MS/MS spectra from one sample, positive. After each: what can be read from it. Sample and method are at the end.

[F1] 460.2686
1. Masse 69.0325 Int. 5 C4H5O+
2. Masse 89.0583 Int. 26
3. Masse 91.0529 Int. 12
4. Masse 103.0380 Int. 10 C4H7O3+
5. Masse 107.0846 Int. 49 C8H11+
6. Masse 111.0437 Int. 8 C6H7O2+
7. Masse 119.0854 Int. 100 C9H11+
8. Masse 120.0900 Int. 9
9. Masse 135.0814 Int. 31
10. Masse 136.0859 Int. 15
11. Masse 162.0971 Int. 20
12. Masse 389.2224 Int. 3
Call: Ion formula probably C26H38NO6+. A better scan would help confirm this. (p = 0.89). RT 17.3 min.

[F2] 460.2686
1. Masse 55.0546 Int. 100 C4H7+
2. Masse 71.0860 Int. 69 C5H11+
3. Masse 73.0289 Int. 54 C3H5O2+
4. Masse 73.0466 Int. 10
5. Masse 90.0640 Int. 33
6. Masse 91.0527 Int. 68
7. Masse 107.0857 Int. 89 C8H11+
8. Masse 110.0962 Int. 40 C7H12N+
9. Masse 117.0708 Int. 51
10. Masse 119.0849 Int. 85 C9H11+
11. Masse 149.0224 Int. 55 C8H5O3+
12. Masse 192.9821 Int. 9
Call: Ion formula probably C26H38NO6+. A better scan would help confirm this. (p = 0.69). RT 17.4 min.
Candidates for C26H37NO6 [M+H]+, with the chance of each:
- 11% Militarinone A, CCC(C)CC(C)C=C(C)C=CC=CC(=O)c1c(O)c(C2(O)CCC(O)CC2)cn(O)c1=O
- 89% not listed

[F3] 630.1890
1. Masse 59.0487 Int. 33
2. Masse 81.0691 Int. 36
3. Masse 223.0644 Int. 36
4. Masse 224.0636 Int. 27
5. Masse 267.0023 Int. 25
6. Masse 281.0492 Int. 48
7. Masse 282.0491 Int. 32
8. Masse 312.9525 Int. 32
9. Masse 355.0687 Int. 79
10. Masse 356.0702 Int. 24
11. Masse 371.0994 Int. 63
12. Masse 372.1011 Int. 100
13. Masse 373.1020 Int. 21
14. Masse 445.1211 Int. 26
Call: Fragments with one fitting formula: 81.0691 C6H9+, 59.0487 C3H7O+. RT 17.4 min.

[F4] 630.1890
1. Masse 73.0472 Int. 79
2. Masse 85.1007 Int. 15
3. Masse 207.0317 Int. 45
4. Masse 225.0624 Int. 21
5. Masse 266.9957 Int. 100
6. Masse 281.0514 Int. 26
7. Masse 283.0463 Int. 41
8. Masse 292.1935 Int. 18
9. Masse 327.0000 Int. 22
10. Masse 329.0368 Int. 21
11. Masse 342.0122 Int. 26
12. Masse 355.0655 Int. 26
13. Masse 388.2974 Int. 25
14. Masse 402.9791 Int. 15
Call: Likely siloxane background ion. A better scan would help confirm this. (p = 0.93). RT 17.4 min.

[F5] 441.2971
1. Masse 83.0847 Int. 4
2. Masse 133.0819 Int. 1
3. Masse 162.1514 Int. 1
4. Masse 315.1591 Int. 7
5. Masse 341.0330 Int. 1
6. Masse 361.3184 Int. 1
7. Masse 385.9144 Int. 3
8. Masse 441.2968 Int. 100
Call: Ion formula probably C26H42NaO4+. RT 17.4 min.

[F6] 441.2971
1. Masse 59.0485 Int. 100 C3H7O+
2. Masse 69.0691 Int. 57 C5H9+
3. Masse 73.0446 Int. 45
4. Masse 121.1005 Int. 79 C9H13+
5. Masse 135.1158 Int. 45 C10H15+
6. Masse 149.1328 Int. 31 C11H17+
7. Masse 199.1334 Int. 24 C11H19O3+
8. Masse 207.0330 Int. 15
Call: Ion formula probably C26H42NaO4+. Class: Benzene and substituted derivatives. A better scan would help confirm this. (p = 0.76). RT 17.4 min.
Candidates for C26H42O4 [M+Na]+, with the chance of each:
- 30% Diisononyl phthalate, CC(C)CCCCCCOC(=O)c1ccccc1C(=O)OCCCCCCC(C)C
- 3% Bis(3,5,5-trimethylhexyl) phthalate, CC(CCOC(=O)c1ccccc1C(=O)OCCC(C)CC(C)(C)C)CC(C)(C)C
- 67% not listed

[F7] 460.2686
1. Masse 57.0715 Int. 30
2. Masse 67.0538 Int. 26 C5H7+
3. Masse 70.0372 Int. 29
4. Masse 71.0828 Int. 27
5. Masse 73.0467 Int. 33
6. Masse 81.0325 Int. 26 C5H5O+
7. Masse 89.0585 Int. 17
8. Masse 91.0553 Int. 13
9. Masse 103.0532 Int. 19 C8H7+
10. Masse 119.0861 Int. 100 C9H11+
11. Masse 122.0630 Int. 7
12. Masse 133.0657 Int. 8
13. Masse 135.0779 Int. 7
14. Masse 389.2486 Int. 13
Call: Ion formula probably C26H38NO6+. (p = 0.71). RT 17.4 min.
Candidates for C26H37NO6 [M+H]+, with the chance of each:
- 17% Militarinone A, CCC(C)CC(C)C=C(C)C=CC=CC(=O)c1c(O)c(C2(O)CCC(O)CC2)cn(O)c1=O
- 83% not listed

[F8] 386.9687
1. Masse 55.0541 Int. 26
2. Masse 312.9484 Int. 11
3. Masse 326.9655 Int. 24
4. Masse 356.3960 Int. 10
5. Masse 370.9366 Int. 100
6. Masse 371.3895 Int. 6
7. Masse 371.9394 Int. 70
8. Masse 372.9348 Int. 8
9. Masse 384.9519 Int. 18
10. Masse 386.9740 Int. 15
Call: Likely inorganic or metal-containing ion. (p = 0.65). RT 17.4 min.

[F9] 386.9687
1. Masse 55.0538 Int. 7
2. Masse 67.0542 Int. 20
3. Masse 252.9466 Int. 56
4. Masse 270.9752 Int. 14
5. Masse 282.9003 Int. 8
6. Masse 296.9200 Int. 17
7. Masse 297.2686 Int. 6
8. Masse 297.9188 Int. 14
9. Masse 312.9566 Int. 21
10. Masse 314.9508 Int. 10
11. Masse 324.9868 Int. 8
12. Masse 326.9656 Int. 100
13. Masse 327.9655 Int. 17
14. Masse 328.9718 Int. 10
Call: Likely inorganic or metal-containing ion. (p = 0.65). RT 17.4 min.

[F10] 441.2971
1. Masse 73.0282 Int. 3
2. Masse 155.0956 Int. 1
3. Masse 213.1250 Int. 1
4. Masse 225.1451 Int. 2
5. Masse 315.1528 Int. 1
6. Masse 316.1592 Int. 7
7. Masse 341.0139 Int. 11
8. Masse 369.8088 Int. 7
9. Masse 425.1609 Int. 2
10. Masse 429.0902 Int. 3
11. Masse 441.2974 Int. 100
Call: Ion formula probably C26H42NaO4+. RT 17.4 min.

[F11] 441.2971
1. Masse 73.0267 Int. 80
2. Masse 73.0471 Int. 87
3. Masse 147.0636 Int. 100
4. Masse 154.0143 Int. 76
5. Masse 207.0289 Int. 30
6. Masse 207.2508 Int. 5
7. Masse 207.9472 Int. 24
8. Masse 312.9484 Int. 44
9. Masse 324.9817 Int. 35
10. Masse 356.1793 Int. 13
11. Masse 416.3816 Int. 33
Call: Ion formula probably C26H42NaO4+. A better scan would help confirm this. Much of the strong signal is not assigned to this ion. RT 17.4 min.

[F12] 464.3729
1. Masse 71.0849 Int. 10 C5H11+
2. Masse 93.0327 Int. 31 C6H5O+
3. Masse 149.0222 Int. 100 C8H5O3+
4. Masse 166.9855 Int. 3
5. Masse 268.2090 Int. 30
Call: Ion formula probably C28H50NO4+. Class: Benzene and substituted derivatives. (p = 0.89). RT 17.4 min.
Candidates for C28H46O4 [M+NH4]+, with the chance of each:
- 26% Didecyl phthalate, CCCCCCCCCCOC(=O)c1ccccc1C(=O)OCCCCCCCCCC
- 4% 2-(15-methyl-6-propylhexadecan-7-yl)oxycarbonylbenzoic acid, CCCCCC(CCC)C(CCCCCCCC(C)C)OC(=O)c1ccccc1C(=O)O
- 4% bis(2-propylheptyl) benzene-1,2-dicarboxylate, CCCCCC(CCC)COC(=O)c1ccccc1C(=O)OCC(CCC)CCCCC
- 3% 2-(6-propylheptadecan-7-yloxycarbonyl)benzoic acid, CCCCCCCCCCC(OC(=O)c1ccccc1C(=O)O)C(CCC)CCCCC
- 63% not listed

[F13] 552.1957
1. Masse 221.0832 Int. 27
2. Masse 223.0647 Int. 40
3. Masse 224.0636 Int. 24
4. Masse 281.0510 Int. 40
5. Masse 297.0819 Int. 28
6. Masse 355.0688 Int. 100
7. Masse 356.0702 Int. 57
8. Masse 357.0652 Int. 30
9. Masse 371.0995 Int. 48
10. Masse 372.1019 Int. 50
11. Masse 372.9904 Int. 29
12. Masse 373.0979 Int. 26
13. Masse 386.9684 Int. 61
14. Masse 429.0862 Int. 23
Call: Unassigned. RT 17.4 min.

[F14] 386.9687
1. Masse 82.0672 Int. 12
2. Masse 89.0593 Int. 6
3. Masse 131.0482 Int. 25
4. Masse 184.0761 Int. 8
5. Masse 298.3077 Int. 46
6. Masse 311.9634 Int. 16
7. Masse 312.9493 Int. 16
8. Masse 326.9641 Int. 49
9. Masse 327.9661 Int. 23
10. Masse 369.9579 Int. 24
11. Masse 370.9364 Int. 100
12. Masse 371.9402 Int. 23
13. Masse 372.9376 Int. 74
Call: Likely inorganic or metal-containing ion. (p = 0.65). RT 17.4 min.

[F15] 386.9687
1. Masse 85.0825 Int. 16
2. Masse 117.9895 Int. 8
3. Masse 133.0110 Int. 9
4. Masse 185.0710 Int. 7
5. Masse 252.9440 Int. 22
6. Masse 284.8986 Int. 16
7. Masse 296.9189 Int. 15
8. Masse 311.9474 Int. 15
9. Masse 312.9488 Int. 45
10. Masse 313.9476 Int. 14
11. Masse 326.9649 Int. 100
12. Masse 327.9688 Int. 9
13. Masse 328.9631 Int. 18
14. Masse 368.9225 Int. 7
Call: Likely inorganic or metal-containing ion. (p = 0.65). RT 17.4 min.

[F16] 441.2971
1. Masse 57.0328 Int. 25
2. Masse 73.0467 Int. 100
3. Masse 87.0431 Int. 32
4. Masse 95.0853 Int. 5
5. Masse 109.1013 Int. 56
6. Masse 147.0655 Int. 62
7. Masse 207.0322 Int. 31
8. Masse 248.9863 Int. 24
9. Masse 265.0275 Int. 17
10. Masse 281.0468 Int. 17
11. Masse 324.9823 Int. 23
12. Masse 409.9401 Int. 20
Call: Ion formula probably C26H42NaO4+. Much of the strong signal is not assigned to this ion. RT 17.4 min.

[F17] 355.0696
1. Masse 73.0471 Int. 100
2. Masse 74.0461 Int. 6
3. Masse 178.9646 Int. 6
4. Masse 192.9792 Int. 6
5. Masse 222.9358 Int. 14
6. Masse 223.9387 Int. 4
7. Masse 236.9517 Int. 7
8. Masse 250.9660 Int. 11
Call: Likely siloxane background ion. (p = 0.95). RT 17.5 min.

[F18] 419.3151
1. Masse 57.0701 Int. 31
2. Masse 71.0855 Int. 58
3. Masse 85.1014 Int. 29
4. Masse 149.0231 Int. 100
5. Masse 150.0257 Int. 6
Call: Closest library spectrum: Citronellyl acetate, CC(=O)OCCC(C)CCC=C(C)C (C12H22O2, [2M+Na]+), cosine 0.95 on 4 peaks; too weak to name it. Ranked ion formulas (unconfirmed): C26H43O4+ 0.80. The first would be C26H42O4 as [M+H]+. Under C26H43O4+: fragment formulas: 149.0231 C8H5O3+, 85.1014 C6H13+, 71.0855 C5H11+, 57.0701 C4H9+. RT 17.5 min.

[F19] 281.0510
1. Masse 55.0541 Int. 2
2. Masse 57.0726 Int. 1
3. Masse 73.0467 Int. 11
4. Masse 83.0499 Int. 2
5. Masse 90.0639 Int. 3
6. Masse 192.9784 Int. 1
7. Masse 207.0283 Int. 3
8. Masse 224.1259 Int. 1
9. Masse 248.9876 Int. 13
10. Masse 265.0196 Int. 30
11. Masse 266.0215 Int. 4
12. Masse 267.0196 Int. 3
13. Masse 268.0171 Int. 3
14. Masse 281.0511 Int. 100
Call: Fragments with one fitting formula: 55.0541 C4H7+. RT 17.5 min.

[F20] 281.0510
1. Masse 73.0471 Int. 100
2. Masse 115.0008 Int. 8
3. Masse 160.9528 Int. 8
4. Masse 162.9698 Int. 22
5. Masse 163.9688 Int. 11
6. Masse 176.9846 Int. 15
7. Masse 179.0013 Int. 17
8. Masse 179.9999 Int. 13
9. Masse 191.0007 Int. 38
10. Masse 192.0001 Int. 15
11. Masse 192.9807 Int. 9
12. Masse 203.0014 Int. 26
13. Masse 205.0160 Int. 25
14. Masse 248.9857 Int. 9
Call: Likely siloxane background ion. A better scan would help confirm this. (p = 0.93). RT 17.5 min.

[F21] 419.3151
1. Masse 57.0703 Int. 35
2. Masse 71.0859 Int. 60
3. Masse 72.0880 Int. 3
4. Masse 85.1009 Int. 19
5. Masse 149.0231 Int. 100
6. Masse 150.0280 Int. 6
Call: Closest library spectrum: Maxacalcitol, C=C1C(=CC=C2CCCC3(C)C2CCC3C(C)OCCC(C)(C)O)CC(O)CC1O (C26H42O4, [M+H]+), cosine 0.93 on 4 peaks; too weak to name it. Ranked ion formulas (unconfirmed): C26H43O4+ 0.81. The first would be C26H42O4 as [M+H]+. Under C26H43O4+: peaks explained: 149.0231 C8H5O3+, 85.1009 C6H13+, 71.0859 C5H11+, 57.0703 C4H9+. RT 17.5 min.

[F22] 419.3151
1. Masse 57.0701 Int. 45 C4H9+
2. Masse 65.0382 Int. 36 C5H5+
3. Masse 93.0331 Int. 13 C6H5O+
4. Masse 121.0277 Int. 63 C7H5O2+
5. Masse 134.0589 Int. 6
6. Masse 149.0235 Int. 100 C8H5O3+
7. Masse 150.0300 Int. 5
8. Masse 184.0309 Int. 4
9. Masse 186.0484 Int. 7
10. Masse 193.1045 Int. 15
11. Masse 230.9707 Int. 3
12. Masse 328.9607 Int. 9
13. Masse 386.9521 Int. 4
Call: Ion C26H43O4+, likely [M+H]+ of C26H42O4; structure open. Class: Benzene and substituted derivatives. (p = 0.96). RT 17.5 min.
Candidates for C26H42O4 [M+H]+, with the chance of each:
- 14% Diisononyl phthalate, CC(C)CCCCCCOC(=O)c1ccccc1C(=O)OCCCCCCC(C)C
- 10% Octyl decyl phthalate, CCCCCCCCCCOC(=O)c1ccccc1C(=O)OCCCCCCCC
- 4% Dinonyl phthalate, CCCCCCCCCOC(=O)c1ccccc1C(=O)OCCCCCCCCC
- 4% 1-O-heptyl 2-O-undecyl benzene-1,2-dicarboxylate, CCCCCCCCCCCOC(=O)c1ccccc1C(=O)OCCCCCCC
- 68% not listed

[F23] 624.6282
1. Masse 57.0699 Int. 11 C4H9+
2. Masse 71.0857 Int. 7 C5H11+
3. Masse 81.0702 Int. 3
4. Masse 85.1009 Int. 3
5. Masse 88.0746 Int. 9 C4H10NO+
6. Masse 102.0920 Int. 3
7. Masse 311.2935 Int. 83 C20H39O2+
8. Masse 312.2966 Int. 24
9. Masse 313.3007 Int. 4
10. Masse 340.3570 Int. 100 C22H46NO+
11. Masse 341.3615 Int. 25
12. Masse 358.3656 Int. 12 C22H48NO2+
13. Masse 624.6271 Int. 19 precursor
Call: Likely 2-[2-hydroxyethyl(octadecyl)amino]ethyl octadecanoate, CCCCCCCCCCCCCCCCCCN(CCO)CCOC(=O)CCCCCCCCCCCCCCCCC or a close isomer (C40H81NO3, [M+H]+). Class: Fatty Acyls. (p = 0.70). RT 17.7 min.
Candidates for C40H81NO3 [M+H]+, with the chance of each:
- 70% 2-[2-hydroxyethyl(octadecyl)amino]ethyl octadecanoate, CCCCCCCCCCCCCCCCCCN(CCO)CCOC(=O)CCCCCCCCCCCCCCCCC
- 30% not listed

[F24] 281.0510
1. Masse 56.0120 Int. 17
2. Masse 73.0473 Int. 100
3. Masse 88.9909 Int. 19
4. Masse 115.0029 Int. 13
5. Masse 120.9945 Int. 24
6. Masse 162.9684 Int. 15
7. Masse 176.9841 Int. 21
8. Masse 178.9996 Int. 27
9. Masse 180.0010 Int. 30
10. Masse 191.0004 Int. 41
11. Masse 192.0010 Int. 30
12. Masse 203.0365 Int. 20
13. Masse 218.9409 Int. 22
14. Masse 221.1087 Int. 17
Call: Fragments with one fitting formula: 115.0029 C4H3O4+, 56.0120 C2H2NO+. RT 17.7 min.

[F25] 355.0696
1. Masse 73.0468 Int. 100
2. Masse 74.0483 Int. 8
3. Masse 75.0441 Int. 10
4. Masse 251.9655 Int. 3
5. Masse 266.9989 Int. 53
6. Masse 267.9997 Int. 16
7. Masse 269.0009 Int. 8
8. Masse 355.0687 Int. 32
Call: Likely siloxane background ion. (p = 0.95). RT 17.7 min.

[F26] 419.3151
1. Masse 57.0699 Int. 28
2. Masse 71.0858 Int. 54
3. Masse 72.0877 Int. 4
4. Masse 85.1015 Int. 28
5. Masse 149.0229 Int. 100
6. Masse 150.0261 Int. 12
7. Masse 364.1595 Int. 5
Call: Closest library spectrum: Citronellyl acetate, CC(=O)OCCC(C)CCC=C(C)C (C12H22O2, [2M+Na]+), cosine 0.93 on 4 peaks; too weak to name it. Ranked ion formulas (unconfirmed): C26H43O4+ 0.81. The first would be C26H42O4 as [M+H]+. Under C26H43O4+: fragments: 149.0229 C8H5O3+, 85.1015 C6H13+, 71.0858 C5H11+, 57.0699 C4H9+. RT 17.8 min.

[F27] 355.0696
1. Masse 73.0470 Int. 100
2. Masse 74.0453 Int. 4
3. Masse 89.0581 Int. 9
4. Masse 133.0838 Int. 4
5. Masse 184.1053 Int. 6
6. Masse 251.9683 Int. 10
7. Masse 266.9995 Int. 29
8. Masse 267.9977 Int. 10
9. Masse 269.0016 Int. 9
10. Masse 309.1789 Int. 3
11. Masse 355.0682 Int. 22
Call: Likely siloxane background ion. (p = 0.95). RT 17.8 min.

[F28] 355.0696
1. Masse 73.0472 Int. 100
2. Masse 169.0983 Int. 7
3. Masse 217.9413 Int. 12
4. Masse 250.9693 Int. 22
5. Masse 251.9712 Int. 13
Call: Likely siloxane background ion. (p = 0.95). RT 17.8 min.

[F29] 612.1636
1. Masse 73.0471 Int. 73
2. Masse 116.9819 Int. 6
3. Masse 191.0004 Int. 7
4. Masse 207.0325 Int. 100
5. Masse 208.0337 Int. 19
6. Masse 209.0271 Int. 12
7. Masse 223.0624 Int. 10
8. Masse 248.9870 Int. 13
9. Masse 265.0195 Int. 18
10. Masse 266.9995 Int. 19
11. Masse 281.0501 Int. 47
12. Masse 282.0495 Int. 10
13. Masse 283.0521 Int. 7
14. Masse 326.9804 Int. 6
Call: Likely siloxane background ion. (p = 0.95). RT 17.8 min.

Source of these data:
MS platform: 6545 Q-TOF LC/MS
Run details: run type: blank
Study: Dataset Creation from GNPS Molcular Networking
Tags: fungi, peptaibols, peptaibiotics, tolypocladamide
